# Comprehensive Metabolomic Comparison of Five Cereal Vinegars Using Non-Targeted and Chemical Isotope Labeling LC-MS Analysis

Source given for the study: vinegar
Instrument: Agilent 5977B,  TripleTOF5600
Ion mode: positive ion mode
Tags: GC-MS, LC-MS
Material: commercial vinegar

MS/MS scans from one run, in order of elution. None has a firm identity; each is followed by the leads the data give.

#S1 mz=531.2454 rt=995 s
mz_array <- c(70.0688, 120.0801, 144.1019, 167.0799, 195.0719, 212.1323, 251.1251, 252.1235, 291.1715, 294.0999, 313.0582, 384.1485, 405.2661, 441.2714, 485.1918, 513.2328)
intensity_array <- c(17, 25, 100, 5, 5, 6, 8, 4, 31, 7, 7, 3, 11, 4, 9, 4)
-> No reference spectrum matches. Tentative formulas, best first: C26H35N4O8+ (score 0.18, explains 86%).

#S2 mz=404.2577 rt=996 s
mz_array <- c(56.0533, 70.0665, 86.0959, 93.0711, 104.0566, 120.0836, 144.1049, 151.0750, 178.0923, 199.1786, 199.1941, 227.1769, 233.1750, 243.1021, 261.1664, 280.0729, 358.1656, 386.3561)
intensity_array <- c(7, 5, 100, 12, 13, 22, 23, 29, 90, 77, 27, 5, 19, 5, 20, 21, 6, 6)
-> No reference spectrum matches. No confident formula. Low-mass fragments fit 93.0711 C7H9+, 86.0959 C5H12N+, 70.0665 C4H8N+.

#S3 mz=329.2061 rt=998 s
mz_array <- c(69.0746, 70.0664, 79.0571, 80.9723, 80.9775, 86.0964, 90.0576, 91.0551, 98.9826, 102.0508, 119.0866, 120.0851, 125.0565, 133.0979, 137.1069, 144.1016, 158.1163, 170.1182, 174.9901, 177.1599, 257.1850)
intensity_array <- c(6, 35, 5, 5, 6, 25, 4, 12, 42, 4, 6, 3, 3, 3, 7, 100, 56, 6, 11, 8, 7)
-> C16H29N2O5+; most likely C16H28N2O5 as [M+H]+. No structure assigned. Class: Carboxylic acids and derivatives.
Peak formulas, by exact mass: m/z 70.0664 C4H8N+ | m/z 86.0964 C5H12N+ | m/z 91.0551 C7H7+ | m/z 119.0866 C9H11+ | m/z 137.1069 C8H13N2+ | m/z 144.1016 C7H14NO2+ | m/z 170.1182 C9H16NO2+ | m/z 177.1599 C8H21N2O2+ | m/z 257.1850 C13H25N2O3+ (C3H4O2 lost)

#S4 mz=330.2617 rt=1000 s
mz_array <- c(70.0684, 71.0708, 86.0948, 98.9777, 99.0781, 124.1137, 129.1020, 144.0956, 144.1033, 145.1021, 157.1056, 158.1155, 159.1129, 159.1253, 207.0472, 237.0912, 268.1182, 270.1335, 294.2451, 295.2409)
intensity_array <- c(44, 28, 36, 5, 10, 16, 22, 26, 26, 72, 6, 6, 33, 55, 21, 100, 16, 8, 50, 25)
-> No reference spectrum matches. No confident formula.

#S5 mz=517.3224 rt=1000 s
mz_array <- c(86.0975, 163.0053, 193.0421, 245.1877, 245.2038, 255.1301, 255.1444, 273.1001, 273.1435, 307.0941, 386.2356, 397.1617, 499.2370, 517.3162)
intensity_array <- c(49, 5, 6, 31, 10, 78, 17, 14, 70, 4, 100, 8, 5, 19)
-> Best ion formula, uncertain: C24H45N4O8+.
Peak formulas, by exact mass: m/z 86.0975 C5H12N+ | m/z 245.1877 C12H25N2O3+ | m/z 255.1301 C7H19N4O6+ | m/z 273.1001 C13H13N4O3+ | m/z 273.1435 C12H21N2O5+ | m/z 386.2356 C23H32NO4+

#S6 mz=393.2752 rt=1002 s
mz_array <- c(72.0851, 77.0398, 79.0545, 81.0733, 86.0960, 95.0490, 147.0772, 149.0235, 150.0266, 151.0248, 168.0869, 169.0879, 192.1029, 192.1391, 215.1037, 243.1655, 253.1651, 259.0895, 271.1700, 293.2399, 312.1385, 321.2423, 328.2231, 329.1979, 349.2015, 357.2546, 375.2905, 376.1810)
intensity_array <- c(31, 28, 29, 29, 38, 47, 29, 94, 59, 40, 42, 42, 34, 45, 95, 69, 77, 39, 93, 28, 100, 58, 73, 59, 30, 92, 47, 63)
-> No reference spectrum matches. No confident formula. Losses from the precursor: 2 H2O to 357.2546. Low-mass fragments fit 86.0960 C5H12N+, 79.0545 C6H7+, 77.0398 C6H5+.

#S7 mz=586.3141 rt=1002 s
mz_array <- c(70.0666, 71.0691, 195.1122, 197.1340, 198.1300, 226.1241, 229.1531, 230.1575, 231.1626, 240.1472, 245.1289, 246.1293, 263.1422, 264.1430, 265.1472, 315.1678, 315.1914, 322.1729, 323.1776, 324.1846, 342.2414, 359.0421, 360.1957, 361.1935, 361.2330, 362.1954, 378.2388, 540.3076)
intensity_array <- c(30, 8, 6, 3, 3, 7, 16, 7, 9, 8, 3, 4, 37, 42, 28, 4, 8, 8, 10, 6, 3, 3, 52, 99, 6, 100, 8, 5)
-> Best ion formula, uncertain: C30H42N5O7+. The selected precursor is its M+2 isotope peak.

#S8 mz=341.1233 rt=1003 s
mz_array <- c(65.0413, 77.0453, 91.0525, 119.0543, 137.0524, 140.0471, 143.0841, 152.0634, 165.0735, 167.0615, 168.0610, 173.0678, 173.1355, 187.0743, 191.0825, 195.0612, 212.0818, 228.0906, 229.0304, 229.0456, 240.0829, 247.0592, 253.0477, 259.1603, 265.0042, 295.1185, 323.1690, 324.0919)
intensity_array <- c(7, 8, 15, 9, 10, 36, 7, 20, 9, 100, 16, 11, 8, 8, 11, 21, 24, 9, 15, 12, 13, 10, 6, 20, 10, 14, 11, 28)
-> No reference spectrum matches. No confident formula. Losses from the precursor: CH2O2 to 295.1185, C5H7NO3 to 212.0818.

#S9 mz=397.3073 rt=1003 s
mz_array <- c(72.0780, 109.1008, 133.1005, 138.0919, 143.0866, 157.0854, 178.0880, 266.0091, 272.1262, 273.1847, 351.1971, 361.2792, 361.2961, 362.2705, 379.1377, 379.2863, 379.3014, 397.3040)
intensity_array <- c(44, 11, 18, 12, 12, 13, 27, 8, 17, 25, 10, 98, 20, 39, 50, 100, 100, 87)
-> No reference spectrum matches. No confident formula. Losses from the precursor: H2O + NH3 to 362.2705. Low-mass fragments fit 143.0866 C11H11+.

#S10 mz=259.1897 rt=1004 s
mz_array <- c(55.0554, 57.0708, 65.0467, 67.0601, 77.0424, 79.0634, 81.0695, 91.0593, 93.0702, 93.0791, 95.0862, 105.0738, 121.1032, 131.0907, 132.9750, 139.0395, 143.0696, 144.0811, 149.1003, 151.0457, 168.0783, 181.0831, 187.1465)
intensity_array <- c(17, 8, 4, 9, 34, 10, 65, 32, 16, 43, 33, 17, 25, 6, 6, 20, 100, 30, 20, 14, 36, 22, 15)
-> Best ion formula, uncertain: C14H27O4+. Much of the strong signal is not assigned to this ion.

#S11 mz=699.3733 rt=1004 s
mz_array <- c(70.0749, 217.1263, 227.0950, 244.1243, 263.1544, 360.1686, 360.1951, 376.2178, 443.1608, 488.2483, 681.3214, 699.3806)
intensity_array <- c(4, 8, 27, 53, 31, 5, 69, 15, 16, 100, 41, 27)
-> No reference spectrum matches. Tentative formulas, best first: C38H50F3N4O5+ (score 0.34, explains 85%).

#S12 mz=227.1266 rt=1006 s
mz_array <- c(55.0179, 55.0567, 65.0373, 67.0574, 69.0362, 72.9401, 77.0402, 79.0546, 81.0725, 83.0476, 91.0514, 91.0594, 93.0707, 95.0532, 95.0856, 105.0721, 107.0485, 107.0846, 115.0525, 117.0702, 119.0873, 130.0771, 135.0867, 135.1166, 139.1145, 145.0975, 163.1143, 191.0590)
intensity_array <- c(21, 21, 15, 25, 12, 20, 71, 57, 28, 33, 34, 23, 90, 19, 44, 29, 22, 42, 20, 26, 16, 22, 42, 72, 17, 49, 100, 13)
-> Best ion formula, uncertain: C12H19O4+. Much of the strong signal is not assigned to this ion.

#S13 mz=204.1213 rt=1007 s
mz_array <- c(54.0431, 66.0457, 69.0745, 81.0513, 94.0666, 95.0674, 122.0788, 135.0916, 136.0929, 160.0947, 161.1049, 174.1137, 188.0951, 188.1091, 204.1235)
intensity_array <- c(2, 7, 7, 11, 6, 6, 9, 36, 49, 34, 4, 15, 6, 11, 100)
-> Composition C12H15N2O+; not identified further. The selected precursor is its M+1 isotope peak.

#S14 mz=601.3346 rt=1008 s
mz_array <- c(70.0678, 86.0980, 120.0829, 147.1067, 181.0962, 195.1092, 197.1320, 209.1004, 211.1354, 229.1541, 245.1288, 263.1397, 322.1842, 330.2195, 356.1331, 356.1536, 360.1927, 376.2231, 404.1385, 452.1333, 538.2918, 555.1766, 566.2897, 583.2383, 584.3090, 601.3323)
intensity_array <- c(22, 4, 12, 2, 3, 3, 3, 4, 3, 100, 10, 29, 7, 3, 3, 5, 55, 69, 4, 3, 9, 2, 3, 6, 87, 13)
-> Best ion formula, uncertain: C30H45N6O7+.
Ranked candidates for C30H44N6O7 [M+H]+: CCC(C)C1NC(=O)C(CCC(N)=O)NC(=O)C(CCCN)NC(=O)C(Cc2ccccc2)OC(=O)C2CCCN2C1=O (in silico) (0.11) | not listed (0.89)
Peak formulas, by exact mass: m/z 245.1288 C14H17N2O2+ | m/z 263.1397 C14H19N2O3+ | m/z 360.1927 C19H26N3O4+ | m/z 376.2231 C20H30N3O4+ | m/z 584.3090 C30H42N5O7+ (NH3 lost) | m/z 601.3323 C30H45N6O7+ (precursor)

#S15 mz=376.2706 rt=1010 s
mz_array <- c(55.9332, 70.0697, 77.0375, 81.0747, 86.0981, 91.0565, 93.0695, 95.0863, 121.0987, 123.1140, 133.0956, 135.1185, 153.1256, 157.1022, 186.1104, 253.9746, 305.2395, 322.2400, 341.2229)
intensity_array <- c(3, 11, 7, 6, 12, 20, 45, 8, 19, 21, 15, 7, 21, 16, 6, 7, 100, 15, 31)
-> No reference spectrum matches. No confident formula. Losses from the precursor: 3 H2O to 322.2400. Low-mass fragments fit 157.1022 C12H13+, 95.0863 C7H11+, 93.0695 C7H9+.

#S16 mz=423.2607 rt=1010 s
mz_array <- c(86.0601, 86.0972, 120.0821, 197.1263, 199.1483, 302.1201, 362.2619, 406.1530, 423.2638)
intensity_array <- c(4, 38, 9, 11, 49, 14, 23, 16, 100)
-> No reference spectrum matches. No confident formula. Low-mass fragments fit 120.0821 C8H10N+, 86.0972 C5H12N+, 86.0601 C4H8NO+.

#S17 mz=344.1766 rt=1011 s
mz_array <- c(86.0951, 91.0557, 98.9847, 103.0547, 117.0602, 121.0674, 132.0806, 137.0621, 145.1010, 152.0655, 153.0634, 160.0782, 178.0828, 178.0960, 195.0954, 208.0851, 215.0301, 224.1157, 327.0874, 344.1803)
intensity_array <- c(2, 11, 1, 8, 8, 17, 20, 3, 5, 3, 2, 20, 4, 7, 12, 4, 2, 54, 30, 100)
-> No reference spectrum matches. No confident formula. Low-mass fragments fit 145.1010 C11H13+, 132.0806 C9H10N+, 103.0547 C8H7+.

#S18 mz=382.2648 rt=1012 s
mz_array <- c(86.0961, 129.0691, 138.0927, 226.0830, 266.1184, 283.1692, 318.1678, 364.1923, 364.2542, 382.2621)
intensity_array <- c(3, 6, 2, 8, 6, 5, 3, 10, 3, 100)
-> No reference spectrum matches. No confident formula. Losses from the precursor: H2O to 364.2542. Low-mass fragments fit 138.0927 C8H12NO+, 86.0961 C5H12N+.

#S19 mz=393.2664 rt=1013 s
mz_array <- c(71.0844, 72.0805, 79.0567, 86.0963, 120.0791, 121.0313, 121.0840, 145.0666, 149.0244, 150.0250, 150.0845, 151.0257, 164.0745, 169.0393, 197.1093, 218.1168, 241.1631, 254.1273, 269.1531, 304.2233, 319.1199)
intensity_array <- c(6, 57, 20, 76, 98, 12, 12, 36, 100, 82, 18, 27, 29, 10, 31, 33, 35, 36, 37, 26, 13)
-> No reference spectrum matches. No confident formula. Low-mass fragments fit 86.0963 C5H12N+, 72.0805 C4H10N+.
